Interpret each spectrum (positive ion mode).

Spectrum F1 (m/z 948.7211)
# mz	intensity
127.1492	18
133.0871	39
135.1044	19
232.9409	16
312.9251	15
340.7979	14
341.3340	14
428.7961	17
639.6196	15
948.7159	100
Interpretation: By mass alone: 127.1492 C9H19+. Eluted at 519 s.

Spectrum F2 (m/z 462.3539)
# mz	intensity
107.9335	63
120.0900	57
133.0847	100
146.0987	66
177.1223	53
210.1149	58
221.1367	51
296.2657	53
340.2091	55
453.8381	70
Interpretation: No annotation. Eluted at 465 s.

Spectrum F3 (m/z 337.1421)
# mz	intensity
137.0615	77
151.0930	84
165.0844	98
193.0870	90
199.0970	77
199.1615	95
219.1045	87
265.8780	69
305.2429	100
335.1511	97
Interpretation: Ion formula C19H22NaO4+; adduct and structure open. Another ion of the same compound would help confirm this. Some main peaks are unassigned, so the spectrum may be mixed. Eluted at 213 s.

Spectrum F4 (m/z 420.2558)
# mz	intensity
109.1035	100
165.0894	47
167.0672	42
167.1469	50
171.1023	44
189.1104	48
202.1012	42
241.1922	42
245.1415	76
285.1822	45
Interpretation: Best ion formula, uncertain: C24H38NO3S+. The call may need more than this one scan. Some main peaks are unassigned, so the spectrum may be mixed. Eluted at 273 s.

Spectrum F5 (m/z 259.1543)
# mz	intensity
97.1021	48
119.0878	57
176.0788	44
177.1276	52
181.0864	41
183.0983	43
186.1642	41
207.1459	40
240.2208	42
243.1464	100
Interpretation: Losses from the precursor: C6H10O5 to 97.1021. By mass alone: 97.1021 C7H13+. Eluted at 148 s.

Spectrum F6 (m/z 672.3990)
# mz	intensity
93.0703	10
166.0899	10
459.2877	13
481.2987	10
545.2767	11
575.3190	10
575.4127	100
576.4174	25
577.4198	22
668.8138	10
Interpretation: By mass alone: 93.0703 C7H9+. Eluted at 384 s.

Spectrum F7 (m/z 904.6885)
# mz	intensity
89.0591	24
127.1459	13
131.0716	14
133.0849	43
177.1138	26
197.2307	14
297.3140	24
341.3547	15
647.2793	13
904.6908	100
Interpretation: By mass alone: 89.0591 C4H9O2+. Eluted at 521 s.

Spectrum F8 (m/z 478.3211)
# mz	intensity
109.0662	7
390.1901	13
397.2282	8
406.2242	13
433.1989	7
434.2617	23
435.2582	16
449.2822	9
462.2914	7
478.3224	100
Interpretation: Best ion formula, uncertain: C33H40N3+. Eluted at 400 s.

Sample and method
Organism or sample type: Homo sapiens
Mass spectrometer: maXis
Treatment: personal products before study
Time: week 0.5
Method: C18 positive ESI, maXis Q-TOF
Clinical group: healthy
Material: skin swab, Face
Dataset: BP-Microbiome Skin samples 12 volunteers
